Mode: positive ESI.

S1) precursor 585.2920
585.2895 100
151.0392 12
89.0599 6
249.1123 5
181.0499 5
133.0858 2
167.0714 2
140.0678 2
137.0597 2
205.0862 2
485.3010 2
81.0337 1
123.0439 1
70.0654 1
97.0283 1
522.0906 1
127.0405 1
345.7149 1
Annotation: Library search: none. No formula scored well. Low-mass fragments fit 89.0599 C4H9O2+, 70.0654 C4H8N+. Commonly read as 89.0599 (polyethylene glycol unit), though other structures fit. Elutes at 125 s.

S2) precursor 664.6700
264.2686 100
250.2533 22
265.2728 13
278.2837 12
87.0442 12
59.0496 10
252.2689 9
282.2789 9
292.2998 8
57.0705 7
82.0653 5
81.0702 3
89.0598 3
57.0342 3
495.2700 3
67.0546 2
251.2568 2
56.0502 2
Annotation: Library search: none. Candidate ion formulas, none certain: C42H86N3O2+ (score 0.15, explains 88%). Low-mass fragments fit 87.0442 C4H7O2+, 82.0653 C5H8N+, 59.0496 C3H7O+, 57.0705 C4H9+. Elutes at 355 s.

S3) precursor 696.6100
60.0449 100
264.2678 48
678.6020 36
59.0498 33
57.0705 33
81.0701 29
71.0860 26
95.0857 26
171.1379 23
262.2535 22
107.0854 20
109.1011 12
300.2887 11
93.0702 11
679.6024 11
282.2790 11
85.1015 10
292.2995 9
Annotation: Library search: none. Candidate ion formulas, none certain: C42H82NO6+ (score 0.87, explains 96%). Top candidate: [M+H]+ of C42H81NO6. Under C42H82NO6+: fragment formulas: 678.6020 C42H80NO5+, 300.2887 C18H38NO2+, 292.2995 C20H38N+, 282.2790 C18H36NO+, 264.2678 C18H34N+, 262.2535 C18H32N+, 171.1379 C10H19O2+, 109.1011 C8H13+, 107.0854 C8H11+, 95.0857 C7H11+, 93.0702 C7H9+, 85.1015 C6H13+, 81.0701 C6H9+, 71.0860 C5H11+, 60.0449 C2H6NO+, 59.0498 C3H7O+, 57.0705 C4H9+. Losses from the precursor: H2O to 678.6020. Elutes at 349 s.

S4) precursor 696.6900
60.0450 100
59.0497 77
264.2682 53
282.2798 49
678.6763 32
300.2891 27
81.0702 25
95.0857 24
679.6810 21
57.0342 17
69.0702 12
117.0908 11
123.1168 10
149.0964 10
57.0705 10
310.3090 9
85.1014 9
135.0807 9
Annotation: Ion C44H90NO4+, likely [M+H]+ of C44H89NO4; structure open. Likely class: Sphingolipids. Elutes at 360 s.
Annotated peaks: 57.0342 C3H5O+; 57.0705 C4H9+; 59.0497 C3H7O+; 60.0450 C2H6NO+; 69.0702 C5H9+; 81.0702 C6H9+; 85.1014 C6H13+; 95.0857 C7H11+; 117.0908 C6H13O2+; 123.1168 C9H15+; 135.0807 C9H11O+; 149.0964 C10H13O+; 264.2682 C18H34N+; 282.2798 C18H36NO+; 300.2891 C18H38NO2+; 310.3090 C20H40NO+; 678.6763 C44H88NO3+ loss of H2O

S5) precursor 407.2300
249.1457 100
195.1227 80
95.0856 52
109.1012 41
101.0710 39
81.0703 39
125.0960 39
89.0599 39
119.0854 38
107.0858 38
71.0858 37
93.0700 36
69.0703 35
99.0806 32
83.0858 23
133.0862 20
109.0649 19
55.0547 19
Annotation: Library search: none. No formula scored well. Low-mass fragments fit 119.0854 C9H11+, 109.1012 C8H13+, 107.0858 C8H11+, 101.0710 C4H9N2O+, 95.0856 C7H11+, 93.0700 C7H9+, 89.0599 C4H9O2+, 83.0858 C6H11+, 81.0703 C6H9+, 71.0858 C5H11+, 69.0703 C5H9+, 55.0547 C4H7+. Commonly read as 89.0599 (polyethylene glycol unit), though other structures fit. Elutes at 238 s.

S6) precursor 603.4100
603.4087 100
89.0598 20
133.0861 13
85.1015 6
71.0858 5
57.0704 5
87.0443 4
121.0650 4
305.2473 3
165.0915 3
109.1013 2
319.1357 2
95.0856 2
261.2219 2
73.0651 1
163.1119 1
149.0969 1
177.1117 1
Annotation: Ion C30H60NaO10+, likely [M+Na]+ of C30H60O10; structure open. Elutes at 280 s.
Annotated peaks: 57.0704 C4H9+; 71.0858 C5H11+; 73.0651 C4H9O+; 85.1015 C6H13+; 87.0443 C4H7O2+; 89.0598 C4H9O2+; 95.0856 C7H11+; 109.1013 C8H13+; 121.0650 C8H9O+; 133.0861 C6H13O3+; 149.0969 C10H13O+; 163.1119 C11H15O+; 165.0915 C10H13O2+; 177.1117 C8H17O4+; 261.2219 C18H29O+; 319.1357 C12H24NaO8+; 603.4087 precursor

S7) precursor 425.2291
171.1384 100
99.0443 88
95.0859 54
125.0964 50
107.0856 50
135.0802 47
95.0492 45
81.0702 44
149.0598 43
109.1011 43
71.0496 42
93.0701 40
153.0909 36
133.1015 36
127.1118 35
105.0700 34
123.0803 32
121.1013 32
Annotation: Ion C21H38KO6+, likely [M+K]+ of C21H38O6; structure open. This ion alone may not settle the call. Elutes at 209 s.
Annotated peaks: 71.0496 C4H7O+; 81.0702 C6H9+; 93.0701 C7H9+; 95.0492 C6H7O+; 95.0859 C7H11+; 99.0443 C5H7O2+; 105.0700 C8H9+; 107.0856 C8H11+; 109.1011 C8H13+; 121.1013 C9H13+; 123.0803 C8H11O+; 125.0964 C8H13O+; 127.1118 C8H15O+; 133.1015 C10H13+; 135.0802 C9H11O+; 149.0598 C9H9O2+; 153.0909 C9H13O2+; 171.1384 C10H19O2+

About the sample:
Species: Homo sapiens
Instrument: Q Exactive
Extract: ethanol-water (9:1)
Material: feces
Method: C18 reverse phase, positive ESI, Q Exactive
Time: day 7
Accession: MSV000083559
